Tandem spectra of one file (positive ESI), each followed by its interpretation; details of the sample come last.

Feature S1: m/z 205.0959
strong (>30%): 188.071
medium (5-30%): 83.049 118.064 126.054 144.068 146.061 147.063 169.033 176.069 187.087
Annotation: C11H13N2O2+; most likely C11H12N2O2 as [M+H]+. No structure assigned. RT 0.5 min.
Peak assignments: 188.071 C11H10NO2+ (loss of NH3); 187.087 C11H11N2O+ (loss of H2O); 176.069 C10H10NO2+ (loss of CH3N); 146.061 C9H8NO+ (loss of C2H5NO); 126.054 C6H8NO2+ (loss of C5H5N); 118.064 C8H8N+ (loss of C3H5NO2); 83.049 C5H7O+ (loss of C6H6N2O)

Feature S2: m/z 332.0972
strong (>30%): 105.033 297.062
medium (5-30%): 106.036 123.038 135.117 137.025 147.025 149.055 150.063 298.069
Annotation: C13H18NO9+; most likely C13H14O9 as [M+NH4]+. No structure assigned. A better scan would help confirm this. RT 0.6 min.
Candidates for C13H14O9 [M+NH4]+, with the chance of each: 2-benzoyloxy-3,4,5-trihydroxyhexanedioic acid, O=C(OC(C(=O)O)C(O)C(O)C(O)C(=O)O)c1ccccc1 0.45; O=C(OC(C(O)C(=O)O)C(O)C(O)C(=O)O)c1ccccc1 (in silico) 0.04; none of these 0.51
Peak assignments: 297.062 C13H13O8+ (loss of H2O + NH3); 135.117 C10H15+ (loss of C3H3NO9); 105.033 C7H5O+

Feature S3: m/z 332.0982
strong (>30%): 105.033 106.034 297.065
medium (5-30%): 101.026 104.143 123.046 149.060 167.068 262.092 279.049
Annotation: [M+NH4]+ of C13H14O9; best candidate, uncertain: 2-benzoyloxy-3,4,5-trihydroxyhexanedioic acid, O=C(OC(C(=O)O)C(O)C(O)C(O)C(=O)O)c1ccccc1. A better scan would help confirm this. RT 0.9 min.
Candidates for C13H14O9 [M+NH4]+, with the chance of each: 2-benzoyloxy-3,4,5-trihydroxyhexanedioic acid, O=C(OC(C(=O)O)C(O)C(O)C(O)C(=O)O)c1ccccc1 0.52; none of these 0.48
Peak assignments: 279.049 C13H11O7+ (loss of 2 H2O + NH3); 262.092 C10H16NO7+ (loss of C3H2O2); 149.060 C9H9O2+ (loss of C4H9NO7); 105.033 C7H5O+

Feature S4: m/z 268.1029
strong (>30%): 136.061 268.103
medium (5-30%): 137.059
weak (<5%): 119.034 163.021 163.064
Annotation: Likely Adenosine, Nc1ncnc2c1ncn2C1OC(CO)C(O)C1O (C10H13N5O4, [M+H]+). RT 0.6 min.
Candidates for C10H13N5O4 [M+H]+, with the chance of each: Adenosine, Nc1ncnc2c1ncn2C1OC(CO)C(O)C1O 0.75; none of these 0.25
Peak assignments: 268.103 C10H14N5O4+ (precursor); 136.061 C5H6N5+ protonated adenine

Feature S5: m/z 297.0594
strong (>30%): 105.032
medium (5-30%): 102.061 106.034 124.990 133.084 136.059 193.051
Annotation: C13H13O8+; most likely C13H12O8 as [M+H]+. No structure assigned. A better scan would help confirm this. RT 0.7 min.
Candidates for C13H12O8 [M+H]+, with the chance of each: 2-(2-benzoyloxy-2-oxoethyl)-2-hydroxybutanedioic acid, O=C(O)CC(O)(CC(=O)OC(=O)c1ccccc1)C(=O)O 0.08; 2-benzoyloxypropane-1,2,3-tricarboxylic acid, O=C(O)CC(CC(=O)O)(OC(=O)c1ccccc1)C(=O)O 0.05; none of these 0.87
Peak assignments: 105.032 C7H5O+ (loss of C6H8O7)

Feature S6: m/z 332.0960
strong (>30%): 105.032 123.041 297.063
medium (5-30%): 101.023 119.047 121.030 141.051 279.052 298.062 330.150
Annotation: Composition C13H18NO9+; not identified further. A better scan would help confirm this. RT 0.8 min.

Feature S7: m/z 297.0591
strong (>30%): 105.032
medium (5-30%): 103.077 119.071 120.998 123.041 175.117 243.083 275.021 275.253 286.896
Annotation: C13H13O8+; most likely C13H12O8 as [M+H]+. No structure assigned. A better scan would help confirm this. RT 0.7 min.
Candidates for C13H12O8 [M+H]+, with the chance of each: 2-(2-benzoyloxy-2-oxoethyl)-2-hydroxybutanedioic acid, O=C(O)CC(O)(CC(=O)OC(=O)c1ccccc1)C(=O)O 0.08; 2-benzoyloxypropane-1,2,3-tricarboxylic acid, O=C(O)CC(CC(=O)O)(OC(=O)c1ccccc1)C(=O)O 0.05; none of these 0.87
Peak assignments: 105.032 C7H5O+ (loss of C6H8O7)

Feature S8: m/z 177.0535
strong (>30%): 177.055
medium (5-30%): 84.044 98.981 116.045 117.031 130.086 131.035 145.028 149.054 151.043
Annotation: Composition C10H9O3+; not identified further. A better scan would help confirm this. RT 0.3 min.

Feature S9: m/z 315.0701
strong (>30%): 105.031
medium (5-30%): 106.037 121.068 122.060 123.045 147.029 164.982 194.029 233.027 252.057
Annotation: Best ion formula, uncertain: C14H11N4O5+. A better scan would help confirm this. RT 0.4 min.
Peak assignments: 123.045 C7H7O2+ (loss of C7H4N4O3)

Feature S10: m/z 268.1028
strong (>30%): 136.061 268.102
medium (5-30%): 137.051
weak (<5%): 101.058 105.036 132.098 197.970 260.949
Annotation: Best ion formula, uncertain: C10H14N5O4+. RT 0.5 min.
Candidates for C10H13N5O4 [M+H]+, with the chance of each: Adenosine, Nc1ncnc2c1ncn2C1OC(CO)C(O)C1O 0.34; none of these 0.66
Peak assignments: 268.102 C10H14N5O4+ (precursor); 136.061 C5H6N5+ (loss of C5H8O4)

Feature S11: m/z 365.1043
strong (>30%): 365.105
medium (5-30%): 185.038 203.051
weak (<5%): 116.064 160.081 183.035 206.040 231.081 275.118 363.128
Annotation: Composition C12H22NaO11+; not identified further. A better scan would help confirm this. RT 0.3 min.
Peak assignments: 365.105 C12H22NaO11+ (precursor); 231.081 C8H16NaO6+ (loss of C4H6O5); 203.051 C6H12NaO6+ (loss of C6H10O5)

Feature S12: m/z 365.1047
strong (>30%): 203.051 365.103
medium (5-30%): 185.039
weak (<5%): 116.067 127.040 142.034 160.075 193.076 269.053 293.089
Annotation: Composition C12H22NaO11+; not identified further. A better scan would help confirm this. RT 0.4 min.

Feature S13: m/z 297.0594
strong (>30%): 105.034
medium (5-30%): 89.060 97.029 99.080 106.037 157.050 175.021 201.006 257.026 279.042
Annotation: Tentative formulas, best first: C10H13F3N2O3P+, score 0.11. By mass alone: 97.029 C5H5O2+, 89.060 C4H9O2+. RT 0.4 min.

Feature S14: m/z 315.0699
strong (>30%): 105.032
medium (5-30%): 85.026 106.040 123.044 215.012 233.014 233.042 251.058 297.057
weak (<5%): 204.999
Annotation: [M+H]+ of C13H14O9; best candidate, uncertain: 2-benzoyloxy-3,4,5-trihydroxyhexanedioic acid, O=C(OC(C(=O)O)C(O)C(O)C(O)C(=O)O)c1ccccc1. RT 1.0 min.
Candidates for C13H14O9 [M+H]+, with the chance of each: 2-benzoyloxy-3,4,5-trihydroxyhexanedioic acid, O=C(OC(C(=O)O)C(O)C(O)C(O)C(=O)O)c1ccccc1 0.60; none of these 0.40
Peak assignments: 297.057 C13H13O8+ (loss of H2O); 233.042 C12H9O5+ (loss of CH6O4); 204.999 C6H5O8+ (loss of C7H10O); 123.044 C7H7O2+ (loss of C6H8O7); 105.032 C7H5O+

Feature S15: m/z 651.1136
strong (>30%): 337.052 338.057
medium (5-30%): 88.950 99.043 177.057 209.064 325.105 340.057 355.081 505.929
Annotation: Best ion formula, uncertain: C26H28NaO18+. A better scan would help confirm this. RT 0.8 min.
Peak assignments: 209.064 C7H13O7+; 99.043 C5H7O2+

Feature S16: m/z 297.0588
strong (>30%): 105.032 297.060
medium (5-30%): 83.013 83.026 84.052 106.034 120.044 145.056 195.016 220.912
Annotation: C13H13O8+; most likely C13H12O8 as [M+H]+. No structure assigned. A better scan would help confirm this. RT 0.7 min.
Candidates for C13H12O8 [M+H]+, with the chance of each: 2-(2-benzoyloxy-2-oxoethyl)-2-hydroxybutanedioic acid, O=C(O)CC(O)(CC(=O)OC(=O)c1ccccc1)C(=O)O 0.08; 2-benzoyloxypropane-1,2,3-tricarboxylic acid, O=C(O)CC(CC(=O)O)(OC(=O)c1ccccc1)C(=O)O 0.05; none of these 0.87
Peak assignments: 297.060 C13H13O8+ (precursor); 105.032 C7H5O+ (loss of C6H8O7); 83.013 C4H3O2+

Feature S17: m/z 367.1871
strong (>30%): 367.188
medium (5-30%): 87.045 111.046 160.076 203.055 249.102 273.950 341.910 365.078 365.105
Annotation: Composition C18H27N2O6+; not identified further. A better scan would help confirm this. RT 0.7 min.

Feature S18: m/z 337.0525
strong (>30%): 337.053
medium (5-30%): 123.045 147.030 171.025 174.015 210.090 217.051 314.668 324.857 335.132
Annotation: Composition C13H14NaO9+; not identified further. Another ion of the same compound would help confirm this. RT 0.4 min.

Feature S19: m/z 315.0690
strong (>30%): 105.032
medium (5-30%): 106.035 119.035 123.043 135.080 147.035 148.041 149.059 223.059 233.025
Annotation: [M+H]+ of C13H14O9; best candidate, uncertain: 2-benzoyloxy-3,4,5-trihydroxyhexanedioic acid, O=C(OC(C(=O)O)C(O)C(O)C(O)C(=O)O)c1ccccc1. A better scan would help confirm this. RT 1.0 min.
Candidates for C13H14O9 [M+H]+, with the chance of each: 2-benzoyloxy-3,4,5-trihydroxyhexanedioic acid, O=C(OC(C(=O)O)C(O)C(O)C(O)C(=O)O)c1ccccc1 0.59; none of these 0.41
Peak assignments: 223.059 C11H11O5+ (loss of C2H4O4); 149.059 C9H9O2+ (loss of C4H6O7); 135.080 C9H11O+ (loss of C4H4O8); 123.043 C7H7O2+ (loss of C6H8O7); 119.035 C4H7O4+ (loss of C9H8O5); 105.032 C7H5O+

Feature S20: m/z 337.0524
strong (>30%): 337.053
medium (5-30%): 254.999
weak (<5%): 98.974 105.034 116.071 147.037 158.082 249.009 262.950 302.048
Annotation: Composition C13H14NaO9+; not identified further. Another ion of the same compound would help confirm this. RT 0.9 min.

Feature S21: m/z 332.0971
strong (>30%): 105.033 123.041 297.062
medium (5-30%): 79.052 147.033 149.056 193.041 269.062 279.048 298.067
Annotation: C13H18NO9+; most likely C13H14O9 as [M+NH4]+. No structure assigned. A better scan would help confirm this. RT 0.5 min.
Candidates for C13H14O9 [M+NH4]+, with the chance of each: 2-benzoyloxy-3,4,5-trihydroxyhexanedioic acid, O=C(OC(C(=O)O)C(O)C(O)C(O)C(=O)O)c1ccccc1 0.45; O=C(OC(C(O)C(=O)O)C(O)C(O)C(=O)O)c1ccccc1 (in silico) 0.04; none of these 0.51
Peak assignments: 297.062 C13H13O8+ (loss of H2O + NH3); 279.048 C13H11O7+ (loss of 2 H2O + NH3); 105.033 C7H5O+

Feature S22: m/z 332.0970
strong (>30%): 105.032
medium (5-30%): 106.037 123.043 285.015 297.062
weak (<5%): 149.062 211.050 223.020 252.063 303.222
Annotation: C13H18NO9+; most likely C13H14O9 as [M+NH4]+. No structure assigned. A better scan would help confirm this. RT 1.0 min.
Candidates for C13H14O9 [M+NH4]+, with the chance of each: 2-benzoyloxy-3,4,5-trihydroxyhexanedioic acid, O=C(OC(C(=O)O)C(O)C(O)C(O)C(=O)O)c1ccccc1 0.45; O=C(OC(C(O)C(=O)O)C(O)C(O)C(=O)O)c1ccccc1 (in silico) 0.04; none of these 0.51
Peak assignments: 297.062 C13H13O8+ (loss of H2O + NH3); 123.043 C7H7O2+; 105.032 C7H5O+

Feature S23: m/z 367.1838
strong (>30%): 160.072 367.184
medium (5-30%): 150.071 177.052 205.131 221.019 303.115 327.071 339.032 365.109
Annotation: Composition C18H27N2O6+; not identified further. A better scan would help confirm this. RT 0.7 min.

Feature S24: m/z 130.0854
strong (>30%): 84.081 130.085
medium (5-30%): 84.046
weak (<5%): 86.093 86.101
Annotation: C6H12NO2+; most likely C6H11NO2 as [M+H]+. No structure assigned. Class: Carboxylic acids and derivatives. A better scan would help confirm this. RT 0.3 min.
Candidates for C6H11NO2 [M+H]+, with the chance of each: Pipecolic acid, O=C(O)C1CCCCN1 0.17; N-Methyl-L-proline, CN1CCCC1C(=O)O 0.04; cycloleucine, NC1(C(=O)O)CCCC1 0.03; none of these 0.76
Peak assignments: 130.085 C6H12NO2+ (precursor); 84.081 C5H10N+ (loss of CH2O2)

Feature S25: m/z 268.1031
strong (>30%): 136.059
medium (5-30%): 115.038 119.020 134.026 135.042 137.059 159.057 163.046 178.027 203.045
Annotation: Neutral losses: C5H8O4 to 136.059. RT 0.4 min.

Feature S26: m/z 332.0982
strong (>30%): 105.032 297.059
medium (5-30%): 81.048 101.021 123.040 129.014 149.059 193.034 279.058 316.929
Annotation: [M+NH4]+ of C13H14O9; best candidate, uncertain: 2-benzoyloxy-3,4,5-trihydroxyhexanedioic acid, O=C(OC(C(=O)O)C(O)C(O)C(O)C(=O)O)c1ccccc1. A better scan would help confirm this. RT 1.0 min.
Candidates for C13H14O9 [M+NH4]+, with the chance of each: 2-benzoyloxy-3,4,5-trihydroxyhexanedioic acid, O=C(OC(C(=O)O)C(O)C(O)C(O)C(=O)O)c1ccccc1 0.52; none of these 0.48
Peak assignments: 297.059 C13H13O8+ (loss of H2O + NH3); 193.034 C6H9O7+ (loss of C7H9NO2); 149.059 C9H9O2+ (loss of C4H9NO7); 105.032 C7H5O+

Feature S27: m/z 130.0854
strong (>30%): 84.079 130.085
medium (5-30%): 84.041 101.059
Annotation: Composition C6H12NO2+; not identified further. A better scan would help confirm this. RT 0.4 min.
Peak assignments: 130.085 C6H12NO2+ (precursor); 101.059 C5H9O2+ (loss of CH3N); 84.079 C5H10N+ (loss of CH2O2)

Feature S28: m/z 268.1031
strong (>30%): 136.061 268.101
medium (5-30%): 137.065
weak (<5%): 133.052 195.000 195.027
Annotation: Likely Adenosine, Nc1ncnc2c1ncn2C1OC(CO)C(O)C1O (C10H13N5O4, [M+H]+). RT 0.5 min.
Candidates for C10H13N5O4 [M+H]+, with the chance of each: Adenosine, Nc1ncnc2c1ncn2C1OC(CO)C(O)C1O 0.78; none of these 0.22
Peak assignments: 268.101 C10H14N5O4+ (precursor); 136.061 C5H6N5+ protonated adenine

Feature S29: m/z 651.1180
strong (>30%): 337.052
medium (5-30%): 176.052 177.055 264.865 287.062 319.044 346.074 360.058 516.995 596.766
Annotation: Best ion formula, uncertain: C26H28NaO18+. A better scan would help confirm this. RT 1.0 min.
Peak assignments: 287.062 C8H15O11+; 177.055 C10H9O3+

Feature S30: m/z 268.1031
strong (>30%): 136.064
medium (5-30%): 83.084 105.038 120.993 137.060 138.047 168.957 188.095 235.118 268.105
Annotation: [M+H]+ of C10H13N5O4; a weak lead is Adenosine, Nc1ncnc2c1ncn2C1OC(CO)C(O)C1O or something close to it. A better scan would help confirm this. RT 0.4 min.
Candidates for C10H13N5O4 [M+H]+, with the chance of each: Adenosine, Nc1ncnc2c1ncn2C1OC(CO)C(O)C1O 0.47; 5-[(6-aminopurin-9-yl)methyl]oxolane-2,3,4-triol, Nc1ncnc2c1ncn2CC1OC(O)C(O)C1O 0.03; none of these 0.50
Peak assignments: 268.105 C10H14N5O4+ (precursor); 83.084 C6H11+ (loss of C4H3N5O4)

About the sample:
Sample origin: Citrus sinensis
Instrument: maXis 4G
This injection: extract: ethanol (100%); material: leaf
Data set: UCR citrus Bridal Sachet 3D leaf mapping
Tags: citrus, orange, HLB, greening, leaf
MassIVE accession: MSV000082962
